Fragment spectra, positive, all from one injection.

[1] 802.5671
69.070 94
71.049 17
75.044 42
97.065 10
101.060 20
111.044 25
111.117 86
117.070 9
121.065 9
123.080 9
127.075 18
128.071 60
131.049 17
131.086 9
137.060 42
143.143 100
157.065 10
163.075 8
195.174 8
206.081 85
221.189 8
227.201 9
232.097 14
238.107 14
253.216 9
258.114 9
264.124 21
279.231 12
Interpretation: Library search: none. No formula scored well. By mass alone: 143.143 C9H19O+, 131.086 C10H11+, 128.071 C6H10NO2+, 127.075 C7H11O2+, 123.080 C8H11O+, 121.065 C8H9O+, 117.070 C9H9+, 111.117 C8H15+, 111.044 C6H7O2+, 101.060 C5H9O2+, 97.065 C6H9O+, 75.044 C3H7O2+, 71.049 C4H7O+, 69.070 C5H9+. tR 7.9 min.

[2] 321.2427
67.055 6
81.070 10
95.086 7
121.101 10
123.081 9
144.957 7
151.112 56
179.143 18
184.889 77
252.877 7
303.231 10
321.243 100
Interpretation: Ion formula C20H33O3+; adduct and structure open. (p = 1.00). tR 9.0 min.
Structure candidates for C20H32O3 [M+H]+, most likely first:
- 0.30 11-(3,4-dimethyl-5-propylfuran-2-yl)undec-10-enoic acid, CCCc1oc(C=CCCCCCCCCC(=O)O)c(C)c1C
- 0.70 none of these
Fragment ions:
- 67.055 = C5H7+
- 81.070 = C6H9+
- 95.086 = C7H11+
- 121.101 = C9H13+
- 123.081 = C8H11O+
- 151.112 = C10H15O+
- 179.143 = C12H19O+
- 321.243 = precursor

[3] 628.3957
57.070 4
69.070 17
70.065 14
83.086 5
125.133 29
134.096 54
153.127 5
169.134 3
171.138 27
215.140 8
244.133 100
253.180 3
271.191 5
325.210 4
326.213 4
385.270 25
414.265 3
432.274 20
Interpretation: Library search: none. Candidate ion formulas, none certain: C35H54N3O7+ (score 0.48, explains 91%). By mass alone: 171.138 C10H19O2+, 153.127 C10H17O+, 134.096 C9H12N+, 125.133 C9H17+, 83.086 C6H11+, 70.065 C4H8N+, 69.070 C5H9+. tR 7.9 min.

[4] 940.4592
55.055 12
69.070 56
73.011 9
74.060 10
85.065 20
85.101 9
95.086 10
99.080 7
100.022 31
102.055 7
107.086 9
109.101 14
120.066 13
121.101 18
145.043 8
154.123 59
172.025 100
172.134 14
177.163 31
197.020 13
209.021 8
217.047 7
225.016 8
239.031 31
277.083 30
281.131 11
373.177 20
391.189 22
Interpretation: Best ion formula, uncertain: C45H74N5O10S3+. (p = 0.56). tR 8.3 min.
Structure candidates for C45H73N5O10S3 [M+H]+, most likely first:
- 0.23 Hoiamide B, CCCC(C)C(O)C(C)C1OC(=O)C(C(C)O)NC(=O)C(C(C)CC)OC(=O)C(C)C(O)C(C(C)CC)NC(=O)C2(C)CSC(=N2)C2(C)CSC(=N2)c2csc(n2)CC(OC)C1C
- 0.06 CCCC(C)C(O)C(C)C1OC(=O)CC(C(C)O)NC(=O)C(C(C)C)OC(=O)C(C)C(O)C(C(C)CC)NC(=O)C2(C)CSC(=N2)C2(C)CSC(=N2)c2csc(n2)CC(OC)C1C
- 0.71 none of these
Fragment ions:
- 55.055 = C4H7+
- 69.070 = C5H9+
- 73.011 = C3H5S+
- 74.060 = C3H8NO+
- 85.065 = C5H9O+
- 85.101 = C6H13+
- 95.086 = C7H11+
- 99.080 = C6H11O+
- 100.022 = C4H6NS+
- 102.055 = C4H8NO2+
- 107.086 = C8H11+
- 109.101 = C8H13+
- 120.066 = C4H10NO3+
- 121.101 = C9H13+
- 145.043 = C5H9N2OS+
- 154.123 = C9H16NO+
- 172.134 = C9H18NO2+
- 177.163 = C13H21+
- 209.021 = C9H9N2S2+
- 217.047 = C8H13N2OS2+
- 225.016 = C9H9N2OS2+
- 277.083 = C14H17N2S2+
- 281.131 = C14H21N2O2S+

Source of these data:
Source given for the study: environmental samples
MS platform: Q Exactive
Method: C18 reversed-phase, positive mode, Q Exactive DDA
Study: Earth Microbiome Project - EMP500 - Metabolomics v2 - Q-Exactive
Tags: Earth Microbiome Project, Sequencing, Soil, Sediment, Animal, Water
